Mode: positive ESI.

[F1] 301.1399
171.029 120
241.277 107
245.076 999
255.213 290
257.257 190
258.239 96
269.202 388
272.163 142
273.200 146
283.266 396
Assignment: Ion formula C16H22NaO4+; adduct and structure open. This ion alone may not settle the call. Much of the strong signal is not assigned to this ion. RT = 12.0 min

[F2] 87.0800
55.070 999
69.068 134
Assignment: Ion formula C5H11O+; adduct and structure open. A better scan would help confirm this. Much of the strong signal is not assigned to this ion. RT = 12.0 min

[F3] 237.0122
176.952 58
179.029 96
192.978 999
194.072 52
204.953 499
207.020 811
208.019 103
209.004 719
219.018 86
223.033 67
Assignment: Reads as inorganic or metal-containing ion. A better scan would help confirm this. Confidence 0.76. RT = 12.0 min

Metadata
Species: Homo sapiens
Acquired on: LTQ Orbitrap Velos (Thermo Scientific)
Material: maternal plasma
Study: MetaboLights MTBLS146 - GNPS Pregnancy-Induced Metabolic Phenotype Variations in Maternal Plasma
